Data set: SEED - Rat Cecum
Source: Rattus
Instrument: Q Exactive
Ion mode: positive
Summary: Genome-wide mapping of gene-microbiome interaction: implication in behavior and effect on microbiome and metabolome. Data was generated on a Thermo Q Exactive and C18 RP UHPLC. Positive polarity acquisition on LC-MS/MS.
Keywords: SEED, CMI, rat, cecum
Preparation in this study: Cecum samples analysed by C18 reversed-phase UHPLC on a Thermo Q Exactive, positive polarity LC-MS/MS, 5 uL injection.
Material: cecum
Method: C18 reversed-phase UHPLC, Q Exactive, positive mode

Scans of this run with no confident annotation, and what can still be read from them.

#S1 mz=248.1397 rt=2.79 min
main peaks [above 20% of base peak]: m/z 101.0600 [C5H9O2+ loss of C8H9N3] 148.1124 [C10H14N+ loss of C3H4N2O2] 230.1294 [C13H16N3O+ loss of H2O] 248.1396 [C13H18N3O2+ (precursor)]
other peaks [below 20%]: m/z 52.8991 55.0548 [C4H7+ loss of C9H11N3O2] 83.0492 [C5H7O+ loss of C8H11N3O] 84.0960 85.0656 [C5H9O+ loss of C8H9N3O] 86.0964 [C5H12N+ loss of C8H6N2O2] 100.0928 102.8984 109.0348 212.1185 [C13H14N3+ loss of 2 H2O]
Annotation?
Likely formula C13H17N3O2 ([M+H]+, ion C13H18N3O2+). This scan alone may not settle the call. (p = 0.70).
Possible structures for C13H17N3O2 [M+H]+ (probability): OC12ONC(c3ccccn3)C1N1CCC2CC1, p=0.18; Cc1[nH]nc2[nH]c(=O)cc(C3CCC(O)CC3)c12, p=0.07; not listed, p=0.75

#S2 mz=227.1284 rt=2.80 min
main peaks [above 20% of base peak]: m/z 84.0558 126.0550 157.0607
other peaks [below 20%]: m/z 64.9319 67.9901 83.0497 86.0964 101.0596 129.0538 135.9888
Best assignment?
By mass alone: 157.0607 C6H9N2O3+, 101.0596 C5H9O2+, 86.0964 C5H12N+, 83.0497 C5H7O+. No formula scored well. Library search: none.

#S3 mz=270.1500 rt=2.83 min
main peaks [above 20% of base peak]: m/z 170.0965 [C12H12N+ loss of C5H8O2] 270.1492 [C17H20NO2+ (precursor)]
other peaks [below 20%]: m/z 55.0548 [C4H7+] 83.0495 [C5H7O+ loss of C12H13NO] 84.0808 [C5H10N+ loss of C12H10O2] 101.0598 [C5H9O2+ loss of C12H11N] 204.1029 [C12H14NO2+ loss of C5H6]
What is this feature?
Likely formula C17H20NO2 ([M]+, ion C17H20NO2+). (p = 0.78).
Possible structures for C17H20NO2 [M]+ (probability): O=C(O)CCCC[n+]1ccc(Cc2ccccc2)cc1 (in silico), p=0.09; O=C(O)CCCC[n+]1cccc(Cc2ccccc2)c1 (in silico), p=0.08; not listed, p=0.83

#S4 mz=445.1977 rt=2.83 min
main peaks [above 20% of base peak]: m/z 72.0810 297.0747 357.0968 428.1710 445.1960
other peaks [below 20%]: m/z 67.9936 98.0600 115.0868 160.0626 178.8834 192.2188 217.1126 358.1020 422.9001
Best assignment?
Losses from the precursor: NH3 to 428.1710. Candidate ion formulas, none certain: C23H29N2O7+, score 0.58; C18H34N2NaO7S+, score 0.28. Under C23H29N2O7+: main product ions: 428.1710 C23H26NO7+, 357.0968 C19H17O7+, 297.0747 C17H13O5+, 115.0868 C5H11N2O+, 98.0600 C5H8NO+, 72.0810 C4H10N+. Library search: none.

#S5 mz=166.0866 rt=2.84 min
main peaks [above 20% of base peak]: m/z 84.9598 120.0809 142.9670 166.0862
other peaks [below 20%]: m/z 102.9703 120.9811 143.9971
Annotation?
The ion is C9H12NO2+. Some main peaks are unassigned, so the spectrum may be mixed.

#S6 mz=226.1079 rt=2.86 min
main peaks [above 20% of base peak]: m/z 101.0599 [C5H9O2+ loss of C6H7NO2] 126.0549 [C6H8NO2+ loss of C5H8O2] 165.1026 166.0862 [C9H12NO2+ loss of C2H4O2] 226.1078 [C11H16NO4+ (precursor)]
other peaks [below 20%]: m/z 55.0548 [C4H7+ loss of C7H9NO4] 83.0491 [C5H7O+ loss of C6H9NO3] 84.0556 84.0810 [C5H10N+ loss of C6H6O4] 166.1062 183.1136 184.0979 207.1136
Annotation?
Likely formula C11H15NO4 ([M+H]+, ion C11H16NO4+). This scan alone may not settle the call. (p = 0.86).
Possible structures for C11H15NO4 [M+H]+ (probability): O=C(O)CCCCn1cccc1C(=O)CO (in silico), p=0.10; not listed, p=0.90

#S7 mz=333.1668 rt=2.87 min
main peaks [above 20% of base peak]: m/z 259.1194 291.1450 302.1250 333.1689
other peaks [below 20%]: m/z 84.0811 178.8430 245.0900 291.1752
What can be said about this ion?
Losses from the precursor: CH5N to 302.1250. By mass alone: 84.0811 C5H10N+. No formula scored well. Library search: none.

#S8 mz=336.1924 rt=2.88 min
main peaks [above 20% of base peak]: m/z 290.1863 [C16H24N3O2+ loss of CH2O2] 336.1912 [C17H26N3O4+ (precursor)]
other peaks [below 20%]: m/z 50.9698 84.0811 [C5H10N+] 86.0969 [C5H12N+] 101.0600 [C5H9O2+] 148.0750 [C9H10NO+ loss of C8H16N2O3] 166.0863 [C9H12NO2+ loss of C8H14N2O2] 194.0813 [C10H12NO3+ loss of C7H14N2O] 204.1239 [C9H18NO4+ loss of C8H8N2] 209.1277 [C11H17N2O2+ loss of C6H9NO2] 237.1601 [C13H21N2O2+ loss of C4H5NO2] 290.1564
What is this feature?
Ion formula probably C17H26N3O4+. (p = 0.77)
